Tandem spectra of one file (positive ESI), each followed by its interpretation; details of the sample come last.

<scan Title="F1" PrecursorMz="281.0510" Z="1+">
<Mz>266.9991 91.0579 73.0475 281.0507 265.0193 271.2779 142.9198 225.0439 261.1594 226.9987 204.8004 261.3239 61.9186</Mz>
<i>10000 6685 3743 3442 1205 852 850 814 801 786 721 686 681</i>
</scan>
Reads as siloxane background ion. Confidence 0.95. Eluted at 14.9 min.

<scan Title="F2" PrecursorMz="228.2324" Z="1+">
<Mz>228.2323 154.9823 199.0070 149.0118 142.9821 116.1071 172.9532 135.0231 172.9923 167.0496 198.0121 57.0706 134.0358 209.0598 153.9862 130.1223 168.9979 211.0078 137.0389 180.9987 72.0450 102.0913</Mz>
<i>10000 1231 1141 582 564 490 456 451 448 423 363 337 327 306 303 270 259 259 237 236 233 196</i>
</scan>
Ion formula probably C14H30NO+. The call may need more than this one scan. Eluted at 14.9 min.

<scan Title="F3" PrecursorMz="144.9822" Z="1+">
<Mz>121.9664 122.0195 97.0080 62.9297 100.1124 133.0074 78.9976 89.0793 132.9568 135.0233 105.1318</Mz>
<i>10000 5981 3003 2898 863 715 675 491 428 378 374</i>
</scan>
Reads as inorganic or metal-containing ion. A better scan would help confirm this. Confidence 0.78. Eluted at 14.9 min.

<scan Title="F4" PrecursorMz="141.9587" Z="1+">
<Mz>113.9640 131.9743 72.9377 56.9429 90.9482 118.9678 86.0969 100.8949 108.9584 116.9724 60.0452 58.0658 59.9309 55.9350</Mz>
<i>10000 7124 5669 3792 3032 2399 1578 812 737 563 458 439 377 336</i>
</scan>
Reads as inorganic or metal-containing ion. Confidence 0.80. Eluted at 14.9 min.

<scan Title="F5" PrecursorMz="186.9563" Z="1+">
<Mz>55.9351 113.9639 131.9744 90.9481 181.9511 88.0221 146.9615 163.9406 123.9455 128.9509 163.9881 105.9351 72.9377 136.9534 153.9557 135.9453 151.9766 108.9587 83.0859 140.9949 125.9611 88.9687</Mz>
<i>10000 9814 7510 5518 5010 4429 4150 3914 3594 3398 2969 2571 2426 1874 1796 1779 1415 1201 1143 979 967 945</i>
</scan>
Reads as inorganic or metal-containing ion. Confidence 0.80. Eluted at 15.0 min.

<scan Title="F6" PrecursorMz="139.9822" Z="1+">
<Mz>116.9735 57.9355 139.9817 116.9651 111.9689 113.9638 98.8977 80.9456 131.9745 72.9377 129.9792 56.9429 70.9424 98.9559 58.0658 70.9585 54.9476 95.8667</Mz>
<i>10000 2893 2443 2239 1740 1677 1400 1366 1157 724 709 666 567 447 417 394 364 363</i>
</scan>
Reads as inorganic or metal-containing ion. Confidence 0.80. Eluted at 15.0 min.

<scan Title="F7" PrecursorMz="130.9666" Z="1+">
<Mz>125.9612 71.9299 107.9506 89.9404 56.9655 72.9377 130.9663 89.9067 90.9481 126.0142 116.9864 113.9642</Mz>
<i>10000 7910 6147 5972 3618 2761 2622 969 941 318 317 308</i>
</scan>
Reads as inorganic or metal-containing ion. Confidence 0.80. Eluted at 15.0 min.

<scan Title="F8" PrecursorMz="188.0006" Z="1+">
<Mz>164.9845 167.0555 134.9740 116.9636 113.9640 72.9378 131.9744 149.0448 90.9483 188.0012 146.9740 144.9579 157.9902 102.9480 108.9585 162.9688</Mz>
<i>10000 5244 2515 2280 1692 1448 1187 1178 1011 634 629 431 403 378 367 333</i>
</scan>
Reads as inorganic or metal-containing ion. Confidence 0.80. Eluted at 15.1 min.

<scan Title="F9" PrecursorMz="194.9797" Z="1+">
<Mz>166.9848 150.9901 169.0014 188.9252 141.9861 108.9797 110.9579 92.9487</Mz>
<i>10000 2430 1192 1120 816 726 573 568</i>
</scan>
Reads as inorganic or metal-containing ion. Confidence 0.80. Eluted at 15.1 min.

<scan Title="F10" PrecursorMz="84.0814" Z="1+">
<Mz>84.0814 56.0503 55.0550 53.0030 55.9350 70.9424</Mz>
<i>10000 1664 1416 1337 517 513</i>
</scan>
Ion formula probably C5H10N+. Confidence 0.88. Eluted at 15.2 min.
Fragment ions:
84.0814 = C5H10N+ precursor
56.0503 = C3H6N+
55.0550 = C4H7+
Possible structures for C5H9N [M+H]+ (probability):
2-methyl-1-azabicyclo[1.1.1]pentane, CC1C2CN1C2, p=0.05
1,2,3,6-Tetrahydropyridine, C1=CCNCC1, p=0.05
2-Methylbutyronitrile, CCC(C)C#N, p=0.05
none of these, p=0.85

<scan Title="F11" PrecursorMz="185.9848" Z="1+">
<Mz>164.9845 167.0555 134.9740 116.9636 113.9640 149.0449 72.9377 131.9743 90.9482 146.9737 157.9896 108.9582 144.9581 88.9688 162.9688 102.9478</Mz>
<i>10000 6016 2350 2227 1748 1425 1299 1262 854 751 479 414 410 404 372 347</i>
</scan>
Reads as inorganic or metal-containing ion. Confidence 0.80. Eluted at 15.2 min.

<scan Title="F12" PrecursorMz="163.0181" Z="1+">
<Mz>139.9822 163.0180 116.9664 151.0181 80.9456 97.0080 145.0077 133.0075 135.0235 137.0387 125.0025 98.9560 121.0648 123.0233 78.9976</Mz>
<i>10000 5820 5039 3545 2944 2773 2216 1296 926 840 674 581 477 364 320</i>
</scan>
Losses from the precursor: H2O to 145.0077, CH2O to 133.0075. Eluted at 15.2 min.

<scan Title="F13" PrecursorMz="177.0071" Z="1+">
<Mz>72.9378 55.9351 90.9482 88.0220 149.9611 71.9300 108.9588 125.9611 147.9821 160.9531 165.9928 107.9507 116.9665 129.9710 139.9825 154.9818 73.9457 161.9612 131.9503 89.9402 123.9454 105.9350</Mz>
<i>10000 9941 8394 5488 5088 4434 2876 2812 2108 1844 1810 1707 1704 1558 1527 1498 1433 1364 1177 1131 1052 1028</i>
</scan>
Reads as inorganic or metal-containing ion. Confidence 0.80. Eluted at 15.3 min.

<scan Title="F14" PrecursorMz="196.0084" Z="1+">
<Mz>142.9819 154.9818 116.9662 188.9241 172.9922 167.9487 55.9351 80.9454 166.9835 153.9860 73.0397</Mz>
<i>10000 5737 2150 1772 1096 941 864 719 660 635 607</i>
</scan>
Reads as inorganic or metal-containing ion. Confidence 0.80. Eluted at 15.3 min.

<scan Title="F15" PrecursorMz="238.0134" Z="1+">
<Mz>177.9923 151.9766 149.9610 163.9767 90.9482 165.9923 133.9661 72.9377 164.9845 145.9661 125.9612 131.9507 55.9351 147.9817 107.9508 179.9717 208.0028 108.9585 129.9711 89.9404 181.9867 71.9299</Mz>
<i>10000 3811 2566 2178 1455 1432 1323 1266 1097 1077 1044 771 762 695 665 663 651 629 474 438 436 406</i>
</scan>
Reads as inorganic or metal-containing ion. Confidence 0.80. Eluted at 15.3 min.

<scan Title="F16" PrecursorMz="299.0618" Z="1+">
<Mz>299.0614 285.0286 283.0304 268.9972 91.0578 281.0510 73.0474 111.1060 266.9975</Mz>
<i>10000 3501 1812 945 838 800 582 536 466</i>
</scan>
Reads as metal adduct ion. Confidence 0.52. Eluted at 15.7 min.

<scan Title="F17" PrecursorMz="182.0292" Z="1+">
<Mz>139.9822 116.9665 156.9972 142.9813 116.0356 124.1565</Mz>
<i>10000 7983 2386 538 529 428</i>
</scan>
Reads as inorganic or metal-containing ion. Confidence 0.80. Eluted at 15.8 min.

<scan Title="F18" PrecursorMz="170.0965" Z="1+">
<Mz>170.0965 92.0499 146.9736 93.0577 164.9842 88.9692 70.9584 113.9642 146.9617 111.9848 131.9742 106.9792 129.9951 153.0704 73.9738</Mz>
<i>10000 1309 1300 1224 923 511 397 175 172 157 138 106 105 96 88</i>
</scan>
Ion formula C12H12N+; adduct and structure open. Eluted at 15.8 min.

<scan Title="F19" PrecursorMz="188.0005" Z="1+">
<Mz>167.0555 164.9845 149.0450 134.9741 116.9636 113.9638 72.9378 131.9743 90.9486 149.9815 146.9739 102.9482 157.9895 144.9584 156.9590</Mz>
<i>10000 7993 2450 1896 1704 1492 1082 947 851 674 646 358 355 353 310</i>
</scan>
Reads as inorganic or metal-containing ion. Confidence 0.80. Eluted at 15.8 min.

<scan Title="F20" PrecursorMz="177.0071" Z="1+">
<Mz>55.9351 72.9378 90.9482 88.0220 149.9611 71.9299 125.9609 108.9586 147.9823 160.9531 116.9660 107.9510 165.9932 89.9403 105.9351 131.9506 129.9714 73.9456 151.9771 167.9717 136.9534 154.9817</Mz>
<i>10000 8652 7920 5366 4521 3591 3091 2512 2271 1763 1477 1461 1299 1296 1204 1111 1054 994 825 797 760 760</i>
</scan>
Reads as inorganic or metal-containing ion. Confidence 0.80. Eluted at 15.9 min.

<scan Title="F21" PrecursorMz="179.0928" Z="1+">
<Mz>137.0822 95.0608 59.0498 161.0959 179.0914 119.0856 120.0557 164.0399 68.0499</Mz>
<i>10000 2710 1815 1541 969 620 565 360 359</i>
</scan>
Likely formula C8H10N4O ([M+H]+, ion C8H11N4O+). Confidence 0.90. Eluted at 16.0 min.
Fragment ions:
179.0914 = C8H11N4O+ precursor
137.0822 = C6H9N4+
120.0557 = C6H6N3+
95.0608 = C5H7N2+
59.0498 = C3H7O+

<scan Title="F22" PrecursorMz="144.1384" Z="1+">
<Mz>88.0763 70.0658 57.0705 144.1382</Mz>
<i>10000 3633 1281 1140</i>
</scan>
Likely Valnoctamide, CCC(C)C(CC)C(N)=O or a close isomer (C8H17NO, [M+H]+). Likely class: Fatty Acyls. Confidence 0.74. Eluted at 16.0 min.
Fragment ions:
144.1382 = C8H18NO+ precursor
88.0763 = C4H10NO+
70.0658 = C4H8N+
57.0705 = C4H9+
Possible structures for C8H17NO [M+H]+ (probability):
Valnoctamide, CCC(C)C(CC)C(N)=O, p=0.36
1-tert-butylpyrrolidin-3-ol, CC(C)(C)N1CCC(O)C1, p=0.04
none of these, p=0.60

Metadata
Species: Synechococcus elongatus
MS platform: Q Exactive HF
Preparation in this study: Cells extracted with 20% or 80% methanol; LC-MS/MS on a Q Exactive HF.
Run details: extract: 20% methanol; genotype: wild type; strain: PCC 7942
Study: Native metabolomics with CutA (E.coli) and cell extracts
Tags: Native metabolomics, CutA
